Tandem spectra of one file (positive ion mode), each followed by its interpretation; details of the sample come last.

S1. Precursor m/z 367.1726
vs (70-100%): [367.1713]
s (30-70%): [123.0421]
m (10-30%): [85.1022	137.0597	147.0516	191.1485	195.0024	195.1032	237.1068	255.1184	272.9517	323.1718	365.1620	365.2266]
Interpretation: Tentative composition C17H28NaO7+. The call may need more than this one scan. It comes off at 12.4 min.

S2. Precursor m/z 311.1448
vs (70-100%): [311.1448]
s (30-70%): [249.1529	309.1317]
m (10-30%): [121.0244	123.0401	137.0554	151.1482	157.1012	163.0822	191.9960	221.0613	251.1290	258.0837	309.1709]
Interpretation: Low-mass fragments fit 157.1012 C12H13+, 151.1482 C11H19+. It comes off at 12.3 min.

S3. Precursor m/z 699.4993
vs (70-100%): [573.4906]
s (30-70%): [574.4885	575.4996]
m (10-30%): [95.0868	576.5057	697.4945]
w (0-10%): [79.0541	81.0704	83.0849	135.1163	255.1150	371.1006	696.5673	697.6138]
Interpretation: Composition C39H72O8P+; not identified further. This scan alone may not settle the call. It comes off at 12.3 min.

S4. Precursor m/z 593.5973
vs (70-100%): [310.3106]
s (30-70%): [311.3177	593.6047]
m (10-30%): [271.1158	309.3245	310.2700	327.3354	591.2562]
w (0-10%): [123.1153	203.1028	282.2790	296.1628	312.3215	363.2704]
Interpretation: [M+H]+ of C38H76N2O2; probably CCCCCCCCCCCCCCCCCC(=O)NCCNC(=O)CCCCCCCCCCCCCCCCC or a near isomer. It comes off at 12.2 min.
Peak formulas, by exact mass: 282.2790: C18H36NO+ | 310.3106: C20H40NO+ | 327.3354: C20H43N2O+ | 593.6047: precursor
Chance of each structure for C38H76N2O2 [M+H]+: 70% CCCCCCCCCCCCCCCCCC(=O)NCCNC(=O)CCCCCCCCCCCCCCCCC | 30% not listed

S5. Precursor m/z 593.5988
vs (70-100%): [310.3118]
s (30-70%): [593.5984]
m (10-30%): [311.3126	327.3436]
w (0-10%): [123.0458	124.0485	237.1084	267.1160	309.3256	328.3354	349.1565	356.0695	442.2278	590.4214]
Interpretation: Tentatively CCCCCCCCCCCCCCCCCC(=O)NCCNC(=O)CCCCCCCCCCCCCCCCC or a related isomer (C38H76N2O2, [M+H]+). It comes off at 12.3 min.
Peak formulas, by exact mass: 309.3256: C20H41N2+ | 310.3118: C20H40NO+ | 593.5984: precursor
Chance of each structure for C38H76N2O2 [M+H]+: 70% CCCCCCCCCCCCCCCCCC(=O)NCCNC(=O)CCCCCCCCCCCCCCCCC | 4% CC(C)CCCCCCCCCCCCCCC(=O)NCCNC(=O)CCCCCCCCCCCCCCC(C)C | 26% not listed

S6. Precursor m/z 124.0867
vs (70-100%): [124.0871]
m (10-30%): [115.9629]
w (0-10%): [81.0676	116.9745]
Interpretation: Tentative composition C6H10N3+. This scan alone may not settle the call. It comes off at 12.3 min.

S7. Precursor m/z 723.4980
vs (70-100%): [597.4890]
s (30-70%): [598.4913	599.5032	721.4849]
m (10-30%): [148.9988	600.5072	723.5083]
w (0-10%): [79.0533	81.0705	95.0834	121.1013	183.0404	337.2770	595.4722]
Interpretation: Likely formula C41H71O8P ([M+H]+, ion C41H72O8P+). This scan alone may not settle the call. It comes off at 12.3 min.
Peak formulas, by exact mass: 79.0533: C6H7+ | 81.0705: C6H9+ | 121.1013: C9H13+ | 148.9988: C4H6O4P+ | 597.4890: C39H65O4+ (C2H7O4P lost) | 599.5032: C39H67O4+ (C2H5O4P lost)
Chance of each structure for C41H71O8P [M+H]+: 7% CCC=CCC=CCC=CCCCCCCCCCC(=O)OC(COC(=O)CCCCCCCC=CCC=CCCC)COP(=O)(O)OCC | 7% CCC=CCC=CCC=CCCCCCCCC(=O)OC(COC(=O)CCCCCCCC=CCC=CCCCCC)COP(=O)(O)OCC | 6% CCC=CCC=CCC=CCC=CCCCCCCCCC(=O)OC(COC(=O)CCCCCCCC=CCCCC)COP(=O)(O)OCC | 6% CCC=CCC=CCC=CCC=CCCCCCCC(=O)OC(COC(=O)CCCCCCCC=CCCCCCC)COP(=O)(O)OCC | 5% CCC=CCC=CCC=CCCCCCC(=O)OC(COC(=O)CCCCCCCCCC=CCC=CCCCCC)COP(=O)(O)OCC | 69% not listed

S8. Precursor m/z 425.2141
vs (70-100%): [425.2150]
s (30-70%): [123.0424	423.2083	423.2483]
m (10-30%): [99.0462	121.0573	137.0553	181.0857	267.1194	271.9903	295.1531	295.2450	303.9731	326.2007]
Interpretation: Tentative composition C20H34NaO8+. The call may need more than this one scan. Some main peaks are unassigned, so the spectrum may be mixed. It comes off at 12.5 min.

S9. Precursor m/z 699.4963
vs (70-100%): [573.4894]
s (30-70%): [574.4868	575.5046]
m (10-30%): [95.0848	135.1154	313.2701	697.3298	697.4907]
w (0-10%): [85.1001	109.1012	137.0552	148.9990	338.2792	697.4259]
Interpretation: Likely formula C39H71O8P ([M+H]+, ion C39H72O8P+). It comes off at 12.4 min.
Peak formulas, by exact mass: 85.1001: C6H13+ | 95.0848: C7H11+ | 109.1012: C8H13+ | 148.9990: C4H6O4P+ | 573.4894: C37H65O4+ (C2H7O4P lost) | 575.5046: C37H67O4+ (C2H5O4P lost)
Chance of each structure for C39H71O8P [M+H]+: 21% CCC=CCC=CCC=CCCCCCCCC(=O)OC(COC(=O)CCCCCCCCCCCCCCC)COP(=O)(O)OCC | 9% CCCCC=CCC=CCCCCCCCC(=O)OC(COC(=O)CCCCCCCC=CCCCCCCC)COP(=O)(O)OCC | 4% CCCC=CCCCCCCCC(=O)OCC(COP(=O)(O)OCC)OC(=O)CCCCCCCCCC=CCC=CCCCCCC | 4% CCC=CCC=CCC=CCCCCCCCCCC(=O)OC(COC(=O)CCCCCCCCCCCCC)COP(=O)(O)OCC | 4% CCCCC=CCCCCCCCC(=O)OCC(COP(=O)(O)OCC)OC(=O)CCCCCCCCCC=CCC=CCCCCC | 58% not listed

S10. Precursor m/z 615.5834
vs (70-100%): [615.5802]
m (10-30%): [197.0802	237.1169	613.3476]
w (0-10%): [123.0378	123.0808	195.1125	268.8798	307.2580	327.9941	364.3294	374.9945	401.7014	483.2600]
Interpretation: Tentative composition C38H76N2NaO2+. Another ion of the same compound would help confirm this. It comes off at 12.3 min.

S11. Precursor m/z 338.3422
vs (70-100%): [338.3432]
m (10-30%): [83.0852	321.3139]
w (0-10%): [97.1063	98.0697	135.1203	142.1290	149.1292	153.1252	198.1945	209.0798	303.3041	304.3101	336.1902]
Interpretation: Tentative composition C22H44NO+. It comes off at 12.4 min.

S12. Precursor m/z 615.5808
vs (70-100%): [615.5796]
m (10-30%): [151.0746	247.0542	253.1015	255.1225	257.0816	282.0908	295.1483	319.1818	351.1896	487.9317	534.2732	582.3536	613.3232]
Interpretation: Tentative composition C38H76N2NaO2+. Another ion of the same compound would help confirm this. It comes off at 12.2 min.

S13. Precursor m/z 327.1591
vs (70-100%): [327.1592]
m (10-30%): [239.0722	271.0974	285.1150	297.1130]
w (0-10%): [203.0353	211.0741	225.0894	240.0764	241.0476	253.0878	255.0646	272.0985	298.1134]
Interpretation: Composition C20H23O4+; not identified further. This scan alone may not settle the call. It comes off at 12.5 min.

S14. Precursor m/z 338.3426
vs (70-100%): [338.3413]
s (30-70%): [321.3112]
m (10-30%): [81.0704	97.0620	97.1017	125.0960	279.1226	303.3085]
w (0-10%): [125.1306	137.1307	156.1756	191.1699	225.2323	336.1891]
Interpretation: Composition C22H44NO+; not identified further. This scan alone may not settle the call. It comes off at 12.4 min.

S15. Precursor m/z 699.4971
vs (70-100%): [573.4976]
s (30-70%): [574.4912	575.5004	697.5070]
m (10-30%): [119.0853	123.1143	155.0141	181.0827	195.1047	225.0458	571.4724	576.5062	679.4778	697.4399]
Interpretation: Composition C39H72O8P+; not identified further. This scan alone may not settle the call. It comes off at 12.3 min.

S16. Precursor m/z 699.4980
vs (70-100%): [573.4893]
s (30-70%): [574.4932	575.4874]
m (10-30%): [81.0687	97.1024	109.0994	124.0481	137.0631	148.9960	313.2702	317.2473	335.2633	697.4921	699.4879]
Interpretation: [M+H]+ of C39H71O8P; probably CCC=CCC=CCC=CCCCCCCCC(=O)OC(COC(=O)CCCCCCCCCCCCCCC)COP(=O)(O)OCC or a near isomer. It comes off at 12.4 min.

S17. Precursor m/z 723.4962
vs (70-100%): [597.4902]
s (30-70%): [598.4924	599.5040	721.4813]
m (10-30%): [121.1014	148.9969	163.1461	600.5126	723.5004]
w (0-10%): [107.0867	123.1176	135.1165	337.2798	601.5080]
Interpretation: Likely formula C41H71O8P ([M+H]+, ion C41H72O8P+). It comes off at 12.4 min.
Peak formulas, by exact mass: 121.1014: C9H13+ | 123.1176: C9H15+ | 135.1165: C10H15+ | 597.4902: C39H65O4+ (C2H7O4P lost) | 599.5040: C39H67O4+ (C2H5O4P lost) | 600.5126: C39H68O4+• | 723.5004: precursor
Chance of each structure for C41H71O8P [M+H]+: 30% CCC=CCC=CCC=CCCCCCCCC(=O)OC(COC(=O)CCCCCCCC=CCC=CCCCCC)COP(=O)(O)OCC | 70% not listed

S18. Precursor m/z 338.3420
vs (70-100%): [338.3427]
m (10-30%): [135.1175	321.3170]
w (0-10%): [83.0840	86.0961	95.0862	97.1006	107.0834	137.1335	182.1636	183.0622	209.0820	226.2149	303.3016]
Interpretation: Tentative composition C22H44NO+. It comes off at 12.4 min.

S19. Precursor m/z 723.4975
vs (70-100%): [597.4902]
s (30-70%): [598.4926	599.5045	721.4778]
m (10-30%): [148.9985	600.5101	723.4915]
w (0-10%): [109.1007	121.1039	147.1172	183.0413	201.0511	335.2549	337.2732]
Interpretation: Likely formula C41H71O8P ([M+H]+, ion C41H72O8P+). It comes off at 12.3 min.
Peak formulas, by exact mass: 109.1007: C8H13+ | 147.1172: C11H15+ | 183.0413: C5H12O5P+ | 201.0511: C5H14O6P+ | 337.2732: C21H37O3+ | 597.4902: C39H65O4+ (C2H7O4P lost) | 599.5045: C39H67O4+ (C2H5O4P lost) | 723.4915: precursor
Chance of each structure for C41H71O8P [M+H]+: 30% CCC=CCC=CCC=CCCCCCCCC(=O)OC(COC(=O)CCCCCCCC=CCC=CCCCCC)COP(=O)(O)OCC | 70% not listed

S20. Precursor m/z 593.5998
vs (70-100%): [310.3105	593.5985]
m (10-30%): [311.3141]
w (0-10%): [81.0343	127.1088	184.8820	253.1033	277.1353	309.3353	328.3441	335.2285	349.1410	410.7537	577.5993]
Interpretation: Tentative composition C38H77N2O2+. It comes off at 12.3 min.
Peak formulas, by exact mass: 81.0343: C5H5O+ | 310.3105: C20H40NO+ | 593.5985: precursor
Chance of each structure for C38H76N2O2 [M+H]+: 38% CCCCCCCCCCCCCCCCCC(=O)NCCNC(=O)CCCCCCCCCCCCCCCCC | 6% CC(C)CCCCCCCCCCCCCCC(=O)NCCNC(=O)CCCCCCCCCCCCCCC(C)C | 56% not listed

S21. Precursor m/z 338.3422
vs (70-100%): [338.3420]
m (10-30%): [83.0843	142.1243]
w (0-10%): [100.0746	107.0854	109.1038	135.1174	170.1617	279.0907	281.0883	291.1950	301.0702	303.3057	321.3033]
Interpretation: Tentative composition C22H44NO+. It comes off at 12.3 min.

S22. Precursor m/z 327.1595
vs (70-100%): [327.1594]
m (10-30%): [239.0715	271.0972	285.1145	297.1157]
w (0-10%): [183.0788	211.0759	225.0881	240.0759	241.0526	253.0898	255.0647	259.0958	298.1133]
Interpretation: Composition C20H23O4+; not identified further. This scan alone may not settle the call. It comes off at 12.4 min.

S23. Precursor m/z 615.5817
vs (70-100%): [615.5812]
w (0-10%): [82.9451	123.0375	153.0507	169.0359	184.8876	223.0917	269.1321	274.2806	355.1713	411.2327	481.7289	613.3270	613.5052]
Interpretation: Tentative composition C38H76N2NaO2+. Another ion of the same compound would help confirm this. It comes off at 12.3 min.

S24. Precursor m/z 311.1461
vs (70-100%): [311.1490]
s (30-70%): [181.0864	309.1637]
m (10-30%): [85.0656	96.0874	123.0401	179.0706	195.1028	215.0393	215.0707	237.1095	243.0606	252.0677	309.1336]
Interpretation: Low-mass fragments fit 85.0656 C5H9O+. It comes off at 12.5 min.

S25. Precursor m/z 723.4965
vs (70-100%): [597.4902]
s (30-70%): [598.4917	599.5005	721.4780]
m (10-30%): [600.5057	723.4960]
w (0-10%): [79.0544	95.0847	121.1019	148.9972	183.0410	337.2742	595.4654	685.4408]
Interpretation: Likely formula C41H71O8P ([M+H]+, ion C41H72O8P+). It comes off at 12.3 min.
Peak formulas, by exact mass: 79.0544: C6H7+ | 95.0847: C7H11+ | 121.1019: C9H13+ | 183.0410: C5H12O5P+ | 337.2742: C21H37O3+ | 597.4902: C39H65O4+ (C2H7O4P lost) | 599.5005: C39H67O4+ (C2H5O4P lost) | 723.4960: precursor
Chance of each structure for C41H71O8P [M+H]+: 30% CCC=CCC=CCC=CCCCCCCCC(=O)OC(COC(=O)CCCCCCCC=CCC=CCCCCC)COP(=O)(O)OCC | 70% not listed

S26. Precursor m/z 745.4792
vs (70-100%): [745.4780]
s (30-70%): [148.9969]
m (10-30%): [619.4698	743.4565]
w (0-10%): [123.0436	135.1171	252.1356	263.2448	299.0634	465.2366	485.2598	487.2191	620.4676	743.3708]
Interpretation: Tentatively CCC=CCC=CCC=CCC=CCC=CCCCC(=O)OC(COC(=O)CCCCCCCCCCCCCCC)COP(=O)(O)OCC or a related isomer (C41H71O8P, [M+Na]+). Another ion of the same compound would help confirm this. It comes off at 12.5 min.
Peak formulas, by exact mass: 123.0436: C7H7O2+ | 135.1171: C10H15+ | 148.9969: C2H7NaO4P+ | 252.1356: C14H20O4+• | 465.2366: C23H39NaO6P+ | 487.2191: C25H37NaO6P+ | 745.4780: precursor

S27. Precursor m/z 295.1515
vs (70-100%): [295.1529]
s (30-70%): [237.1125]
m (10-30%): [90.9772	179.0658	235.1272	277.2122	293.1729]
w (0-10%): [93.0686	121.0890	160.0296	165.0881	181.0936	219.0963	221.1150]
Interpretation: Tentative composition C14H24NaO5+. This scan alone may not settle the call. It comes off at 12.5 min.

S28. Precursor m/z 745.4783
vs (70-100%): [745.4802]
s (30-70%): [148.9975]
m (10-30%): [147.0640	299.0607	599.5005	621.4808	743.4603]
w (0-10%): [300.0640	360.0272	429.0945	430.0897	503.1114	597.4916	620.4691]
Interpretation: Tentative composition C41H71NaO8P+. Another ion of the same compound would help confirm this. It comes off at 12.5 min.

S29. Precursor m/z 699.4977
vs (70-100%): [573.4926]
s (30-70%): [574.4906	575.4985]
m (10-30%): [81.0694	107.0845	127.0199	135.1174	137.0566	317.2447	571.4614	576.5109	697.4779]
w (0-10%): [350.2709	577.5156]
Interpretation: Composition C39H72O8P+; not identified further. This scan alone may not settle the call. It comes off at 12.4 min.

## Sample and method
Mass spectrometer: maXis 4G
Method: maXis 4G LC-MS
Run type: blank
Project: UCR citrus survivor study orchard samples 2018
